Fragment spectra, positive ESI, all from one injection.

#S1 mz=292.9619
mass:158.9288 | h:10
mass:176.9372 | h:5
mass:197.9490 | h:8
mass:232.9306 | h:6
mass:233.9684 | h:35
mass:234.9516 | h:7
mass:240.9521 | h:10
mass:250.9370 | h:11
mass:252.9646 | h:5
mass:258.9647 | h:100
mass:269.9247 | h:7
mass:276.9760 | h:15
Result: Reads as inorganic or metal-containing ion. Estimated probability 0.80. RT = 0.1 min

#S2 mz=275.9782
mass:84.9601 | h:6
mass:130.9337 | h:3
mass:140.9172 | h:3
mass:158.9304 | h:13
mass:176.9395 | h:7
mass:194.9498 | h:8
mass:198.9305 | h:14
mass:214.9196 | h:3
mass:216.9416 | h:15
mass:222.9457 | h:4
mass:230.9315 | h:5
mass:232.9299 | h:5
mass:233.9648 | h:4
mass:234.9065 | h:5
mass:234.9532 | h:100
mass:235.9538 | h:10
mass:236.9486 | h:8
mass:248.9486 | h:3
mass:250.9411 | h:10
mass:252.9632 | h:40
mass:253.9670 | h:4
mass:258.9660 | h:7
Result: Reads as inorganic or metal-containing ion. Estimated probability 0.80. RT = 0.1 min

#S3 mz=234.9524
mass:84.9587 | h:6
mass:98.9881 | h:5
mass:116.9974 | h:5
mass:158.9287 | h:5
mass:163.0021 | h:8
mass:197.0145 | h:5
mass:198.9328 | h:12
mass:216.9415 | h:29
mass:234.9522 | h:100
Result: Reads as inorganic or metal-containing ion. Estimated probability 0.80. RT = 0.2 min

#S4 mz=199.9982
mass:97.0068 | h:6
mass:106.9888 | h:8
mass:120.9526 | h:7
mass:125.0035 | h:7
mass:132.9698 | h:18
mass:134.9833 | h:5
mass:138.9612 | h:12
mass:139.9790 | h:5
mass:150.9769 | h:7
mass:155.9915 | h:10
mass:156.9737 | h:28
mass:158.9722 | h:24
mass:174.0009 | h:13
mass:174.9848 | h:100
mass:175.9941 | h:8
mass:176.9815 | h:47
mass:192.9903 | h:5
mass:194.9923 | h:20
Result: Reads as inorganic or metal-containing ion. Estimated probability 0.80. RT = 0.2 min

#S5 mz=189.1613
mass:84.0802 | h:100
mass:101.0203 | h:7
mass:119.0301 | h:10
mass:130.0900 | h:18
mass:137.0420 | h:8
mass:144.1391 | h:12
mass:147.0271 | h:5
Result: Ion formula C9H21N2O2+; adduct and structure open. A better scan would help confirm this. Estimated probability 0.97. RT = 0.2 min.
Peak assignments: 84.0802: C5H10N+ | 144.1391: C8H18NO+ (CH3NO lost)

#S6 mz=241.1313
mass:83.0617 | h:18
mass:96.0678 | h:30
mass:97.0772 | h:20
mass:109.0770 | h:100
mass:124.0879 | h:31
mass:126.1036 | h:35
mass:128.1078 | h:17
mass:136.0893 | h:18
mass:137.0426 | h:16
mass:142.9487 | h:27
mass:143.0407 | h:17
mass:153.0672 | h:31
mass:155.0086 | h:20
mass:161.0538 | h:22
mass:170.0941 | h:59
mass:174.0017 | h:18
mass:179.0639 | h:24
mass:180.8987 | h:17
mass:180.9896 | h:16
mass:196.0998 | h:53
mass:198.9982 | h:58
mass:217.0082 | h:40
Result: [M+H]+ of C10H16N4O3; best candidate, uncertain: Anserine, Cn1cncc1CC(NC(=O)CCN)C(=O)O. RT = 0.2 min

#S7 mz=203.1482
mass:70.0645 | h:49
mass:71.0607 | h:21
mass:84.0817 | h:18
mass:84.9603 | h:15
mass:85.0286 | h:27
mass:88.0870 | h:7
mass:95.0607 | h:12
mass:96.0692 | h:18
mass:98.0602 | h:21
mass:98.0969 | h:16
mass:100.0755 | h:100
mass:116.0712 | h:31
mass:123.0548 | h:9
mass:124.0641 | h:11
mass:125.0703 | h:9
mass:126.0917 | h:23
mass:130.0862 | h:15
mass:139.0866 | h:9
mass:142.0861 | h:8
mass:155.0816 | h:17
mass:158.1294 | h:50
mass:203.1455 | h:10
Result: Small ions: 70.0645 C4H8N+. Possible markers: 70.0645 (proline immonium). Formula: undetermined. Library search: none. RT = 0.3 min

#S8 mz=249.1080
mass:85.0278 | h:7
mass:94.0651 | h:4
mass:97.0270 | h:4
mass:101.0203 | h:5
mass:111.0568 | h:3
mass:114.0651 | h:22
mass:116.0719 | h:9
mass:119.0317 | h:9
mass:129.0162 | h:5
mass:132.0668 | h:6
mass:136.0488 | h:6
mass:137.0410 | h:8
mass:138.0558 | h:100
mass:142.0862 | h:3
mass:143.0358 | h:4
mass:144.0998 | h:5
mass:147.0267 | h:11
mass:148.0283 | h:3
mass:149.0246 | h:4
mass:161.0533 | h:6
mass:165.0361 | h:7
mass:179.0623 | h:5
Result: Ion formula probably C8H14N6NaO2+. A better scan would help confirm this. Estimated probability 0.69. RT = 0.3 min.
Ranked candidates for C4H7N3O [2M+Na]+: 3-(N-Nitrosomethylamino)propionitrile, CN(CCC#N)N=O (11%) | 2-cyanoethylurea, N#CCCNC(N)=O (3%) | something else (86%)
Peak assignments: 85.0278: C4H5O2+ | 116.0719: C5H10NO2+ | 136.0488: C4H7N3NaO+

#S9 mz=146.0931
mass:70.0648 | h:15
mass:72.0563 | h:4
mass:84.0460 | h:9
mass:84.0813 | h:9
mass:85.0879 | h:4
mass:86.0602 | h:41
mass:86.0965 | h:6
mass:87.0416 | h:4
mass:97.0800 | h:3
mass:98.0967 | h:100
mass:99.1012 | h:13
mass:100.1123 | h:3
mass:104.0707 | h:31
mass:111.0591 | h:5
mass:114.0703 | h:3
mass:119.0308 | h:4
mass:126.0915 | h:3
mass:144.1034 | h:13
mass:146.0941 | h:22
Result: Likely formula C5H11N3O2 ([M+H]+, ion C5H12N3O2+). Much of the strong signal is not assigned to this ion. RT = 0.3 min

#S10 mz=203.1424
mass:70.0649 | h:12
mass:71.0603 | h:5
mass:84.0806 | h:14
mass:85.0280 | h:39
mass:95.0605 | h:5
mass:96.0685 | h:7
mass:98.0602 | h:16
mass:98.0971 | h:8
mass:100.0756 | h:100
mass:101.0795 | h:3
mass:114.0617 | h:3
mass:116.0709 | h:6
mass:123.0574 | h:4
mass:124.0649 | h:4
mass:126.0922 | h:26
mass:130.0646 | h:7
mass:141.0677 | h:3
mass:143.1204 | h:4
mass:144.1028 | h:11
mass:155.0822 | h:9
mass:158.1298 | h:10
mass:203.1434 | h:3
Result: Formula: undetermined. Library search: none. RT = 0.3 min

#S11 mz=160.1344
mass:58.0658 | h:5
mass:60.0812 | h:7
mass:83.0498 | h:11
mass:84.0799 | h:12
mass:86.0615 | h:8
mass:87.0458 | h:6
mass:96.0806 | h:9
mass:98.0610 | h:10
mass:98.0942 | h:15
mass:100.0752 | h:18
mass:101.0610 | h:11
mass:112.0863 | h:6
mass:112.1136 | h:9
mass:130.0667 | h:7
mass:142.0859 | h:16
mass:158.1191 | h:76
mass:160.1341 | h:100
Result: Ion formula probably C8H18NO2+. A better scan would help confirm this. RT = 0.4 min

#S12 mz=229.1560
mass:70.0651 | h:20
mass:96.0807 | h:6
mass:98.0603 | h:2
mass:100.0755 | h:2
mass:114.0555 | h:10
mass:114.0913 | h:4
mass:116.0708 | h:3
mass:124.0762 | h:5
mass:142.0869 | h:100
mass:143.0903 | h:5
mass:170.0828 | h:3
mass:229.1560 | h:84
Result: [M]+ of C11H21N2O3; best candidate, uncertain: Tmap, CC(C(=O)N1CCCC1C(=O)[O-])[N+](C)(C)C. Estimated probability 0.68. RT = 0.4 min.
Ranked candidates: Tmap, CC(C(=O)N1CCCC1C(=O)[O-])[N+](C)(C)C as [M]+ (68%) | C[N+](C)(C)CCC(=O)N1CCCC1C(=O)O as [M]+ (in silico) (3%) | something else (29%)
Peak assignments: 70.0651: C4H8N+ | 96.0807: C6H10N+ | 114.0555: C5H8NO2+ | 114.0913: C6H12NO+ | 124.0762: C7H10NO+ | 142.0869: C7H12NO2+ (C4H9NO lost) | 229.1560: C11H21N2O3+ precursor

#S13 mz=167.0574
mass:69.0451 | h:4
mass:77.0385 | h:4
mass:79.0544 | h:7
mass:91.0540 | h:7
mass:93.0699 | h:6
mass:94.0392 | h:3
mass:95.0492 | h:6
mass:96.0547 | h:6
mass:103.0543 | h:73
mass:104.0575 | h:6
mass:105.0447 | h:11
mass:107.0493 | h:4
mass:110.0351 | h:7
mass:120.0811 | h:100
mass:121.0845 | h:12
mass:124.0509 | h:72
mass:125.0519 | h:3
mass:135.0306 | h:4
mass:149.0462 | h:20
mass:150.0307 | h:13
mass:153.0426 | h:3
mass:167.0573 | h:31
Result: Likely formula C6H6N4O2 ([M+H]+, ion C6H7N4O2+). Much of the strong signal is not assigned to this ion. RT = 0.4 min

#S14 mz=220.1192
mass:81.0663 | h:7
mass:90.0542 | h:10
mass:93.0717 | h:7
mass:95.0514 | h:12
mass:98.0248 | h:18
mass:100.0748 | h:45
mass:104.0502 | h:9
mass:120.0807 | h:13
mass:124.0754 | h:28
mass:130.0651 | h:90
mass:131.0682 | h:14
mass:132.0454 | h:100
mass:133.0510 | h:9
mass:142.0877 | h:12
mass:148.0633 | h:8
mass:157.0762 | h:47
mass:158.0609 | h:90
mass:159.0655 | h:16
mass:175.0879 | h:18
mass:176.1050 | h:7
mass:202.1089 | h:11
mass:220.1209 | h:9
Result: Likely pantothenic acid, CC(C)(CO)C(O)C(=O)NCCC(=O)O (C9H17NO5, [M+H]+). Estimated probability 0.79. RT = 0.6 min.
Ranked candidates for C9H17NO5 [M+H]+: pantothenic acid, CC(C)(CO)C(O)C(=O)NCCC(=O)O (79%) | 3-[(2,4-dihydroxy-4-methylpentanoyl)amino]propanoic acid, CC(C)(O)CC(O)C(=O)NCCC(=O)O (3%) | something else (18%)
Peak assignments: 90.0542: C3H8NO2+ | 98.0248: C4H4NO2+ | 104.0502: C7H6N+ | 120.0807: C8H10N+ | 124.0754: C7H10NO+ (C2H8O4 lost) | 130.0651: C9H8N+ (H10O5 lost) | 132.0454: C8H6NO+ (CH12O4 lost) | 142.0877: C7H12NO2+ (C2H6O3 lost) | 202.1089: C9H16NO4+ (H2O lost) | 220.1209: C9H18NO5+ precursor

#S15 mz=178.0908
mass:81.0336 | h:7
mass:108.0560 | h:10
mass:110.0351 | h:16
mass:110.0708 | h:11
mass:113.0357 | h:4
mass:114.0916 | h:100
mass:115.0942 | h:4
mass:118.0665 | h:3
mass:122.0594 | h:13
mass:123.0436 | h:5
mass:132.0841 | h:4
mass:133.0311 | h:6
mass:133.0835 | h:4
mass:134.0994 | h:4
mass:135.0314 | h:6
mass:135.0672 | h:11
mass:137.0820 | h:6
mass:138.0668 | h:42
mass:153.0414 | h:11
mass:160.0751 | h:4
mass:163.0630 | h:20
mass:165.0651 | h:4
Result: Ion formula probably C7H16NO2S+. The call may need more than this one scan. Much of the strong signal is not assigned to this ion. RT = 0.6 min

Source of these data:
Organism or sample type: Homo sapiens
Mass spectrometer: impact
Method: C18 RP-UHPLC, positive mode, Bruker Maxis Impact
Material: Urine
Clinical group: type 1 diabetes
Title: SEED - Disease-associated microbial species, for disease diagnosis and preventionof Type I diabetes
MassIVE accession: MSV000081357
